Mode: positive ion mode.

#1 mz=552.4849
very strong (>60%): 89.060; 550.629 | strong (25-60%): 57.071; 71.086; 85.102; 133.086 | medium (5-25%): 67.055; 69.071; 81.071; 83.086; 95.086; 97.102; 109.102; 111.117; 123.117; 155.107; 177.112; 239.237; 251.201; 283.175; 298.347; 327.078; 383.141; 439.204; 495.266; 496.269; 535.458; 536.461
Ion C30H66NO7+, likely [M+NH4]+ of C30H62O7; structure open. RT = 13.3 min.
Candidates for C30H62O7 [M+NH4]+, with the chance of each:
- CCCCCCCCCCCCCCCCCCOCCOCCOCCOCCOCCOCCO 45%
- CCCCCCCCCCOCCOCCOCCOCCOCCOCCOCCCCCCCC 3%
- none of these 52%
Fragment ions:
- 57.071 C4H9+
- 67.055 C5H7+
- 69.071 C5H9+
- 71.086 C5H11+
- 81.071 C6H9+
- 83.086 C6H11+
- 85.102 C6H13+
- 95.086 C7H11+
- 97.102 C7H13+
- 109.102 C8H13+
- 111.117 C8H15+
- 123.117 C9H15+
- 155.107 C9H15O2+
- 239.237 C16H31O+
- 251.201 C16H27O2+
- 283.175 C12H27O7+
- 298.347 C20H44N+
- 535.458 C30H63O7+ (loss of NH3)

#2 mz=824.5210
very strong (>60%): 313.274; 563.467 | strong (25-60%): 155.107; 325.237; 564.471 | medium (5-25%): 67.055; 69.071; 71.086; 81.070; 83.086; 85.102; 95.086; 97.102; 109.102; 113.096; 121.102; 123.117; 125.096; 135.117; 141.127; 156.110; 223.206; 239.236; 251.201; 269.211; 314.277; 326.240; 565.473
Small ions: 135.117 C10H15+, 123.117 C9H15+, 121.102 C9H13+, 109.102 C8H13+, 97.102 C7H13+, 95.086 C7H11+, 85.102 C6H13+, 83.086 C6H11+, 81.070 C6H9+, 71.086 C5H11+, 69.071 C5H9+, 67.055 C5H7+. Formula: undetermined. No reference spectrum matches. RT = 13.3 min

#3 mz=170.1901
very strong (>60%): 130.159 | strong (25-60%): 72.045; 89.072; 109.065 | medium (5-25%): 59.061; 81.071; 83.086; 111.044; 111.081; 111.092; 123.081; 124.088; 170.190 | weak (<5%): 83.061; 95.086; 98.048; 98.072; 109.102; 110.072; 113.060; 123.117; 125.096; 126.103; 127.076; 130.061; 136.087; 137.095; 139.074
Best ion formula, uncertain: C11H24N+. Much of the strong signal is not assigned to this ion. RT = 12.8 min

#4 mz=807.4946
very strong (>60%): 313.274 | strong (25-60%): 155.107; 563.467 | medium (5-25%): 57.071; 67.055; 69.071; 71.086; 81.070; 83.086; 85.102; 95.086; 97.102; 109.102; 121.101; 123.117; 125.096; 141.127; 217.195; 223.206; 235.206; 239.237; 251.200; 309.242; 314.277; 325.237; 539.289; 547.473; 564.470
Small ions: 123.117 C9H15+, 121.101 C9H13+, 109.102 C8H13+, 97.102 C7H13+, 95.086 C7H11+, 85.102 C6H13+, 83.086 C6H11+, 81.070 C6H9+, 71.086 C5H11+, 69.071 C5H9+, 67.055 C5H7+, 57.071 C4H9+. Formula: undetermined. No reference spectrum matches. RT = 13.3 min

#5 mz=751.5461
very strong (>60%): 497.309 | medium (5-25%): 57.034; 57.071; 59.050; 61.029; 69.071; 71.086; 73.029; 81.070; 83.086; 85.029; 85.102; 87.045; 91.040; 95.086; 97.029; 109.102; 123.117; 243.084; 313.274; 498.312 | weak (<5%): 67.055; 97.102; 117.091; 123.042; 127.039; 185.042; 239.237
Small ions: 123.117 C9H15+, 109.102 C8H13+, 97.029 C5H5O2+, 95.086 C7H11+, 91.040 C3H7O3+, 87.045 C4H7O2+, 85.102 C6H13+, 85.029 C4H5O2+, 83.086 C6H11+, 81.070 C6H9+, 73.029 C3H5O2+, 71.086 C5H11+, 69.071 C5H9+, 61.029 C2H5O2+, 59.050 C3H7O+, 57.071 C4H9+, 57.034 C3H5O+. Formula: undetermined. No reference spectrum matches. RT = 13.0 min

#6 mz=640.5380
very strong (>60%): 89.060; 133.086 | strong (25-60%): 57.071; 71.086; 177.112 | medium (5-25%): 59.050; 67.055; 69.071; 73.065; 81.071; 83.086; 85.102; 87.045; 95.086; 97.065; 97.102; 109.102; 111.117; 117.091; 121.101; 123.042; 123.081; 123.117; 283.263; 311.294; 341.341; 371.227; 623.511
Tentatively CCCCCCCCCCCCCCCCCCOCCOCCOCCOCCOCCOCCOCCOCCO or a related isomer (C34H70O9, [M+NH4]+). Likely class: Organooxygen compounds. RT = 13.2 min.
Candidates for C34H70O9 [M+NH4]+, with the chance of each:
- CCCCCCCCCCCCCCCCCCOCCOCCOCCOCCOCCOCCOCCOCCO 58%
- none of these 42%
Fragment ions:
- 57.071 C4H9+
- 59.050 C3H7O+
- 67.055 C5H7+
- 69.071 C5H9+
- 71.086 C5H11+
- 73.065 C4H9O+
- 81.071 C6H9+
- 83.086 C6H11+
- 85.102 C6H13+
- 87.045 C4H7O2+
- 95.086 C7H11+
- 97.065 C6H9O+
- 97.102 C7H13+
- 109.102 C8H13+
- 111.117 C8H15+
- 117.091 C6H13O2+
- 121.101 C9H13+
- 123.081 C8H11O+
- 123.117 C9H15+
- 283.263 C18H35O2+
- 311.294 C20H39O2+
- 341.341 C22H45O2+
- 371.227 C16H35O9+
- 623.511 C34H71O9+ (loss of NH3)

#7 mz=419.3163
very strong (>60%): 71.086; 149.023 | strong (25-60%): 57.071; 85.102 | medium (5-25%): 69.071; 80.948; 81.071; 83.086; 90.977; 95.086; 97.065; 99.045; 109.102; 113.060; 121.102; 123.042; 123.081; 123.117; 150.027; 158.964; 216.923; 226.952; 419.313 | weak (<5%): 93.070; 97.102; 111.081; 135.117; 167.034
Ion C26H43O4+, likely [M+H]+ of C26H42O4; structure open. Likely class: Benzene and substituted derivatives. RT = 13.2 min.
Candidates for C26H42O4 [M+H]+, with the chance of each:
- Diisononyl phthalate, CC(C)CCCCCCOC(=O)c1ccccc1C(=O)OCCCCCCC(C)C 30%
- Bis(3,5,5-trimethylhexyl) phthalate, CC(CCOC(=O)c1ccccc1C(=O)OCCC(C)CC(C)(C)C)CC(C)(C)C 5%
- bis(2,4-dimethylheptyl) benzene-1,2-dicarboxylate, CCCC(C)CC(C)COC(=O)c1ccccc1C(=O)OCC(C)CC(C)CCC 3%
- none of these 62%
Fragment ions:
- 57.071 C4H9+
- 69.071 C5H9+
- 71.086 C5H11+
- 81.071 C6H9+
- 83.086 C6H11+
- 85.102 C6H13+
- 93.070 C7H9+
- 95.086 C7H11+
- 97.065 C6H9O+
- 97.102 C7H13+
- 99.045 C5H7O2+
- 109.102 C8H13+
- 111.081 C7H11O+
- 113.060 C6H9O2+
- 121.102 C9H13+
- 123.081 C8H11O+
- 123.117 C9H15+
- 135.117 C10H15+
- 149.023 C8H5O3+
- 167.034 C8H7O4+
- 419.313 precursor

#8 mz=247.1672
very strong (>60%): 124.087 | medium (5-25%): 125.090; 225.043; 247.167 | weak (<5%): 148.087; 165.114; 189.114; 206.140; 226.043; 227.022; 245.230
The ion is C12H19N6+. This scan alone may not settle the call. RT = 13.1 min.
Fragment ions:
- 124.087 C6H10N3+
- 247.167 precursor

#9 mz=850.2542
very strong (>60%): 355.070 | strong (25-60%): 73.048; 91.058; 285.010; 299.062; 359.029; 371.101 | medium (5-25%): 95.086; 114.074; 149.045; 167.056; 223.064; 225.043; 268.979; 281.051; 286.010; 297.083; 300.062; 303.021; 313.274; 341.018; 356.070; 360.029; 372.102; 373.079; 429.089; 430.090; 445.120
Small ions: 95.086 C7H11+. Formula: undetermined. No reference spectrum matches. RT = 12.9 min

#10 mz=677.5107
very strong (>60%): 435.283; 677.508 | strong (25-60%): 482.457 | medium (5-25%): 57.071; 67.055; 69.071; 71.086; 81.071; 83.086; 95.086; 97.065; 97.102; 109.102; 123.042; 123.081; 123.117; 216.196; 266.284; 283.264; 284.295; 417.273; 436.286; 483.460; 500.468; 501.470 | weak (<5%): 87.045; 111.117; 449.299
Best ion formula, uncertain: C37H70N2NaO7+. RT = 13.0 min.
Candidates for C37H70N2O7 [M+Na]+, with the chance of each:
- CC(C)CCCCCCCCCCCC(=O)OC(CCCCCCCCCCCC(C)C)CC(=O)NCC(=O)NC(CO)C(=O)O 38%
- NAGlySer 15:0/17:0, CCCCCCCCCCCCCCC(=O)OC(CCCCCCCC)CCCCCCCC(=O)NCC(=O)NC(CO)C(=O)O 5%
- none of these 57%
Fragment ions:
- 57.071 C4H9+
- 67.055 C5H7+
- 69.071 C5H9+
- 71.086 C5H11+
- 81.071 C6H9+
- 83.086 C6H11+
- 87.045 C4H7O2+
- 95.086 C7H11+
- 97.065 C6H9O+
- 97.102 C7H13+
- 109.102 C8H13+
- 111.117 C8H15+
- 123.042 C5H8NaO2+
- 123.081 C8H11O+
- 123.117 C9H15+
- 216.196 C12H26NO2+
- 266.284 C18H36N+
- 283.264 C18H35O2+
- 284.295 C18H38NO+
- 417.273 C22H38N2NaO4+
- 435.283 C22H40N2NaO5+
- 449.299 C23H42N2NaO5+
- 482.457 C30H60NO3+
- 500.468 C30H62NO4+
- 677.508 precursor

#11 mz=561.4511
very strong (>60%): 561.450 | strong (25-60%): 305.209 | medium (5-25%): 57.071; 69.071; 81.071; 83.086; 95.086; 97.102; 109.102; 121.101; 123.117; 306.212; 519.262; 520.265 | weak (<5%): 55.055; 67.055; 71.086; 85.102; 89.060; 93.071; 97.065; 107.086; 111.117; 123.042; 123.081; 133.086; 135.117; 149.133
Small ions: 135.117 C10H15+, 123.117 C9H15+, 121.101 C9H13+, 111.117 C8H15+, 109.102 C8H13+, 107.086 C8H11+, 97.102 C7H13+, 97.065 C6H9O+, 95.086 C7H11+, 93.071 C7H9+, 89.060 C4H9O2+, 85.102 C6H13+, 83.086 C6H11+, 81.071 C6H9+, 71.086 C5H11+, 69.071 C5H9+, 67.055 C5H7+, 57.071 C4H9+. Formula: undetermined. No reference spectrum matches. RT = 12.9 min

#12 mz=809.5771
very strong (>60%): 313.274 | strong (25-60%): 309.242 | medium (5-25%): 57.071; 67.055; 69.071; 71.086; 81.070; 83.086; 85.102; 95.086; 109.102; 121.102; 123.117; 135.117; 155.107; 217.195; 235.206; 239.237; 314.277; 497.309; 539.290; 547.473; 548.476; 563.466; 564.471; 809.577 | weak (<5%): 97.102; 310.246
Small ions: 135.117 C10H15+, 123.117 C9H15+, 121.102 C9H13+, 109.102 C8H13+, 95.086 C7H11+, 85.102 C6H13+, 83.086 C6H11+, 81.070 C6H9+, 71.086 C5H11+, 69.071 C5H9+, 67.055 C5H7+, 57.071 C4H9+. Formula: undetermined. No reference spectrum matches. RT = 13.3 min

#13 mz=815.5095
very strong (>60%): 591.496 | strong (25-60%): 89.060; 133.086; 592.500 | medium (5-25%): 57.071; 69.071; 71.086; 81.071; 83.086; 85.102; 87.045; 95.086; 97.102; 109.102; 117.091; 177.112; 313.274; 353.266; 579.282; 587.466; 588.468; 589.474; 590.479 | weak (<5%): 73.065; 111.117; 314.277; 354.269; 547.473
Small ions: 109.102 C8H13+, 97.102 C7H13+, 95.086 C7H11+, 89.060 C4H9O2+, 87.045 C4H7O2+, 85.102 C6H13+, 83.086 C6H11+, 81.071 C6H9+, 71.086 C5H11+, 69.071 C5H9+, 57.071 C4H9+. Formula: undetermined. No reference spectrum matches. RT = 13.1 min

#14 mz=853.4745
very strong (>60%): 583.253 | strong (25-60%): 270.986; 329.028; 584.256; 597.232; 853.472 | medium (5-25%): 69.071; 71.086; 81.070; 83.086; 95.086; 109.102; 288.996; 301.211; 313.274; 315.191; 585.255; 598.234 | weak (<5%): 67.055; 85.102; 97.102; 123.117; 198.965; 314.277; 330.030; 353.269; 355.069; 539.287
Small ions: 109.102 C8H13+, 95.086 C7H11+, 83.086 C6H11+, 81.070 C6H9+, 71.086 C5H11+, 69.071 C5H9+. Formula: undetermined. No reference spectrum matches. RT = 13.0 min

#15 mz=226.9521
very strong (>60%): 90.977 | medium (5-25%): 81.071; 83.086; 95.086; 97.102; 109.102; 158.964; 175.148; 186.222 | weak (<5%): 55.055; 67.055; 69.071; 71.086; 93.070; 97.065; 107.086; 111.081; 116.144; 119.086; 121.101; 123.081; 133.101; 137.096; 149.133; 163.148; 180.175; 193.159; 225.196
Likely salt cluster ion: C3H3O6Na4+. RT = 13.1 min

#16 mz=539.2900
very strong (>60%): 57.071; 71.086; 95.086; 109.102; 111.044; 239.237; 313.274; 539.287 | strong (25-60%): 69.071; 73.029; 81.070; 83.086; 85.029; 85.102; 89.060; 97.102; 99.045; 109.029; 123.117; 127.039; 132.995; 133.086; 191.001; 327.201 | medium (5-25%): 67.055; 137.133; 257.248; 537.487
Best ion formula, uncertain: C25H47O10S+. RT = 13.3 min.
Fragment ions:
- 57.071 C4H9+
- 67.055 C5H7+
- 69.071 C5H9+
- 71.086 C5H11+
- 73.029 C3H5O2+
- 81.070 C6H9+
- 83.086 C6H11+
- 85.029 C4H5O2+
- 85.102 C6H13+
- 89.060 C4H9O2+
- 95.086 C7H11+
- 97.102 C7H13+
- 99.045 C5H7O2+
- 109.029 C6H5O2+
- 109.102 C8H13+
- 111.044 C6H7O2+
- 123.117 C9H15+
- 127.039 C6H7O3+
- 132.995 C4H5O3S+
- 133.086 C6H13O3+
- 137.133 C10H17+
- 191.001 C6H7O5S+
- 239.237 C16H31O+
- 257.248 C16H33O2+
- 313.274 C19H37O3+
- 539.287 precursor

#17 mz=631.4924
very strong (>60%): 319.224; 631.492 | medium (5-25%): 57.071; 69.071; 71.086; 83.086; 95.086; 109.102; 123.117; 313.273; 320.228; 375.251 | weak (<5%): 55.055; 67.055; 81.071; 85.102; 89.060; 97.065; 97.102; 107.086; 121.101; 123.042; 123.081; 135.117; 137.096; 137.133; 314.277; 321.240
Best ion formula, uncertain: C37H68NaO6+. RT = 13.0 min.
Fragment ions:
- 55.055 C4H7+
- 57.071 C4H9+
- 67.055 C5H7+
- 69.071 C5H9+
- 71.086 C5H11+
- 81.071 C6H9+
- 83.086 C6H11+
- 85.102 C6H13+
- 95.086 C7H11+
- 97.102 C7H13+
- 109.102 C8H13+
- 121.101 C9H13+
- 123.042 C5H8NaO2+
- 123.117 C9H15+
- 313.273 C19H37O3+
- 319.224 C18H32NaO3+
- 375.251 C21H36NaO4+
- 631.492 precursor

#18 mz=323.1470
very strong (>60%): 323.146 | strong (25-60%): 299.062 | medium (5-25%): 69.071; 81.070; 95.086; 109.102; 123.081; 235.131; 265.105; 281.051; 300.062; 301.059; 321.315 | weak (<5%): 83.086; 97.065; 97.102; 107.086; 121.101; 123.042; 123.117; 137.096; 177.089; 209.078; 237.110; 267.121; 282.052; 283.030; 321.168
Small ions: 123.117 C9H15+, 121.101 C9H13+, 109.102 C8H13+, 107.086 C8H11+, 97.102 C7H13+, 97.065 C6H9O+, 95.086 C7H11+, 83.086 C6H11+, 81.070 C6H9+, 69.071 C5H9+. Formula: undetermined. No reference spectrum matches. RT = 13.0 min

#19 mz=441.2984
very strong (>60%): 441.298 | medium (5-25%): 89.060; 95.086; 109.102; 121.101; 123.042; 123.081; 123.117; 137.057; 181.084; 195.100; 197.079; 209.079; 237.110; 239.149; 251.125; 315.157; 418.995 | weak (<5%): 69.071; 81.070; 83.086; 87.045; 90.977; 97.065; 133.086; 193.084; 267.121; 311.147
Ion C26H42NaO4+, likely [M+Na]+ of C26H42O4; structure open. RT = 13.2 min.
Fragment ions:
- 69.071 C5H9+
- 81.070 C6H9+
- 83.086 C6H11+
- 87.045 C4H7O2+
- 95.086 C7H11+
- 97.065 C6H9O+
- 109.102 C8H13+
- 121.101 C9H13+
- 123.042 C5H8NaO2+
- 123.081 C8H11O+
- 123.117 C9H15+
- 137.057 C6H10NaO2+
- 181.084 C8H14NaO3+
- 193.084 C9H14NaO3+
- 195.100 C9H16NaO3+
- 197.079 C8H14NaO4+
- 209.079 C9H14NaO4+
- 237.110 C11H18NaO4+
- 251.125 C12H20NaO4+
- 315.157 C17H24NaO4+
- 441.298 precursor

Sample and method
Listed for the study as a whole: Synechococcus, environmental samples
Acquired on: Q Exactive HF-X
Preparation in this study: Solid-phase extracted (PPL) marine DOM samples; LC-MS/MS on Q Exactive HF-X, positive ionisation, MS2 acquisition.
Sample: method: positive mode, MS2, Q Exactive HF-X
Study: DOM Interlab-LCMS 2021 - lab 18
MassIVE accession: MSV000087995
